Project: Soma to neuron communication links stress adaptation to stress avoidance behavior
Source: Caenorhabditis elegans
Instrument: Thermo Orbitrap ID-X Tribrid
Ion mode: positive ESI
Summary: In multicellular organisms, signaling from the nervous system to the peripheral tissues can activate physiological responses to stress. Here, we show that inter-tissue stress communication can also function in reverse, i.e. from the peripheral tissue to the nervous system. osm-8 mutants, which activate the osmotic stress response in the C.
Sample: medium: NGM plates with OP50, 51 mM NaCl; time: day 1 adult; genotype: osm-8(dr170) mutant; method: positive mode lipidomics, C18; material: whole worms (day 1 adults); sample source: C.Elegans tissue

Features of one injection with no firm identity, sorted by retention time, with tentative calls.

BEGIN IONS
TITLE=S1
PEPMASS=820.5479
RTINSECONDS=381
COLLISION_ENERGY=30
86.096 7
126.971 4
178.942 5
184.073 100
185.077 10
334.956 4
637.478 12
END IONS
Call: Likely the lipid PC 38:7;O (C46H78NO9P, [M+H]+). (p = 0.87).
Peak formulas, by exact mass: 86.096: C5H12N+; 184.073: C5H15NO4P+; 637.478: C34H70O8P+ (C12H9NO lost)

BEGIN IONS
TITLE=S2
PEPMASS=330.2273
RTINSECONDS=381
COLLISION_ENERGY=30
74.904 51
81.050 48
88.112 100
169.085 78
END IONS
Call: Tentative composition C17H32NO5+. The spectrum may be mixed.

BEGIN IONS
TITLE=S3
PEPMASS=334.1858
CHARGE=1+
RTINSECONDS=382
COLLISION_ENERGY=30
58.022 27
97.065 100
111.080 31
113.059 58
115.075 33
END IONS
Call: Ion formula C15H28NO7+; adduct and structure open. This scan alone may not settle the call. (p = 0.94).
Peak formulas, by exact mass: 97.065: C6H9O+; 111.080: C7H11O+; 113.059: C6H9O2+; 115.075: C6H11O2+

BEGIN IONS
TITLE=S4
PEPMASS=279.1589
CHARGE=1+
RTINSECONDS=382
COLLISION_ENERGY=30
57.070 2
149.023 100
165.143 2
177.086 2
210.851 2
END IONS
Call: Likely formula C16H22O4 ([M+H]+, ion C16H23O4+). Likely class: Benzene and substituted derivatives. (p = 0.73).
Structure candidates for C16H22O4 [M+H]+, most likely first: Diisobutyl phthalate, CC(C)COC(=O)c1ccccc1C(=O)OCC(C)C 26%; Dibutyl phthalate, CCCCOC(=O)c1ccccc1C(=O)OCCCC 11%; not listed 63%
Peak formulas, by exact mass: 149.023: C8H5O3+ (C8H18O lost)

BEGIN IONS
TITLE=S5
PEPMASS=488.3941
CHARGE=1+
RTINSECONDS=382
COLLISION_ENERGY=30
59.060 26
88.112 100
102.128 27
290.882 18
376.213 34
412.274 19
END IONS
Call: Fragments with one fitting formula: 102.128 C6H16N+, 88.112 C5H14N+, 59.060 C2H7N2+.

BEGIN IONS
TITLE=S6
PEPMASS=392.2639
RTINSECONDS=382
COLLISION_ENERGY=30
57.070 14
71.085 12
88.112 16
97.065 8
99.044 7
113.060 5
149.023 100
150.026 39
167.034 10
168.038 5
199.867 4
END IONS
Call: Tentative composition C19H38NO7+. Another ion of the same compound would help confirm this. (p = 0.79) The spectrum may be mixed.
Peak formulas, by exact mass: 57.070: C4H9+; 71.085: C5H11+; 88.112: C5H14N+; 97.065: C6H9O+; 99.044: C5H7O2+; 113.060: C6H9O2+; 149.023: C8H5O3+; 167.034: C8H7O4+

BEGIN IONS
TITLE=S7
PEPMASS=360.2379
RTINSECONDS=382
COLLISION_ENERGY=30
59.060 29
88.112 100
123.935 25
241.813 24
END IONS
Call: Tentative composition C18H34NO6+. This scan alone may not settle the call. (p = 0.78) The spectrum may be mixed.
Peak formulas, by exact mass: 88.112: C5H14N+

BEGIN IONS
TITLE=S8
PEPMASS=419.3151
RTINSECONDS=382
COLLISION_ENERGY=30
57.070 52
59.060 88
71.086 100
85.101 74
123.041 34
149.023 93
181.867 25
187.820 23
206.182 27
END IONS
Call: Fragments with one fitting formula: 85.101 C6H13+, 71.086 C5H11+, 59.060 C2H7N2+, 57.070 C4H9+. The spectrum may be mixed.

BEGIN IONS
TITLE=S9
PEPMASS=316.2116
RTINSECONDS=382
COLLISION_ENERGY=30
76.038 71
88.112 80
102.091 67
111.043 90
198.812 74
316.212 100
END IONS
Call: Tentative composition C16H30NO5+. This scan alone may not settle the call. (p = 0.83).
Peak formulas, by exact mass: 88.112: C5H14N+; 102.091: C5H12NO+; 111.043: C6H7O2+; 316.212: C16H30NO5+ (precursor)

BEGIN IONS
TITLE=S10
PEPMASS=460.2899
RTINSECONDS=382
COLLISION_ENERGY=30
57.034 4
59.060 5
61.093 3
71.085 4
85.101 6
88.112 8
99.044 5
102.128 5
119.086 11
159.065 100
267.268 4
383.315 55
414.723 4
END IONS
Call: Fragments with one fitting formula: 159.065 C7H11O4+, 119.086 C9H11+, 99.044 C5H7O2+, 88.112 C5H14N+, 85.101 C6H13+, 59.060 C2H7N2+. The spectrum may be mixed.

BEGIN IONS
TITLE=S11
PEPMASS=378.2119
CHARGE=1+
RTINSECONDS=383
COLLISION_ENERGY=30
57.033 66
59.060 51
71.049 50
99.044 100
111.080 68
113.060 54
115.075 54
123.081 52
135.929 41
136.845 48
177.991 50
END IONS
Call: Likely formula C17H28O8 ([M+NH4]+, ion C17H32NO8+). This scan alone may not settle the call. (p = 0.86).
Structure candidates for C17H28O8 [M+NH4]+, most likely first: C(OCC(COCC1CO1)(COCC1CO1)COCC1CO1)C1CO1 34%; CCC(=O)OCC(COC(=O)CC)(COC(=O)CC)COC(=O)CC 5%; not listed 61%
Peak formulas, by exact mass: 57.033: C3H5O+; 71.049: C4H7O+; 99.044: C5H7O2+; 111.080: C7H11O+; 113.060: C6H9O2+; 115.075: C6H11O2+; 123.081: C8H11O+

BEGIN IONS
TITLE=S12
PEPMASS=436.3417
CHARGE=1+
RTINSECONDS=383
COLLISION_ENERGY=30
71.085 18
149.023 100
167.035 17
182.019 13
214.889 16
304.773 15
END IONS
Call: Ion formula C26H46NO4+; adduct and structure open. This scan alone may not settle the call. (p = 0.96).
Structure candidates for C26H42O4 [M+NH4]+, most likely first: Dinonyl phthalate, CCCCCCCCCOC(=O)c1ccccc1C(=O)OCCCCCCCCC 8%; 2-octadecoxycarbonylbenzoic acid, CCCCCCCCCCCCCCCCCCOC(=O)c1ccccc1C(=O)O 4%; bis(2-ethylheptyl) benzene-1,2-dicarboxylate, CCCCCC(CC)COC(=O)c1ccccc1C(=O)OCC(CC)CCCCC 3%; not listed 85%
Peak formulas, by exact mass: 71.085: C5H11+; 149.023: C8H5O3+

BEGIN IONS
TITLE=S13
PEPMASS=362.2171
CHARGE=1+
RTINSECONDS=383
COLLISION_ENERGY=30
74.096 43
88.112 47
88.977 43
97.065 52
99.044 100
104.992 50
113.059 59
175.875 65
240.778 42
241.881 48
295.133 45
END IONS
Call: Tentative composition C17H32NO7+. This scan alone may not settle the call. (p = 0.73).
Peak formulas, by exact mass: 97.065: C6H9O+; 99.044: C5H7O2+; 113.059: C6H9O2+

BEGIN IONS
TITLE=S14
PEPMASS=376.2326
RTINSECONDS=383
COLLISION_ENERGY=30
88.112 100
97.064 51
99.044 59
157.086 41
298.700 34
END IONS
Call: Tentative composition C18H34NO7+. This scan alone may not settle the call. (p = 0.88).
Peak formulas, by exact mass: 88.112: C5H14N+; 97.064: C6H9O+; 99.044: C5H7O2+; 157.086: C8H13O3+

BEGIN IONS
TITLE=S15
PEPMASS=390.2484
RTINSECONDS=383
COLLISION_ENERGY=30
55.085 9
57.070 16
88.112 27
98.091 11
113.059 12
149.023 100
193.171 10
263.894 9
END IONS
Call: Fragments with one fitting formula: 88.112 C5H14N+, 57.070 C4H9+.

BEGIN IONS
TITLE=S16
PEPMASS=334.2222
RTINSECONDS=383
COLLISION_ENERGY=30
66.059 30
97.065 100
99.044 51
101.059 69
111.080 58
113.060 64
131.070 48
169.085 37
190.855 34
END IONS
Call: Likely formula C16H28O6 ([M+NH4]+, ion C16H32NO6+). (p = 0.74) The spectrum may be mixed.
Peak formulas, by exact mass: 97.065: C6H9O+; 99.044: C5H7O2+; 101.059: C5H9O2+; 111.080: C7H11O+; 113.060: C6H9O2+; 131.070: C6H11O3+; 169.085: C9H13O3+ (C7H19NO3 lost)
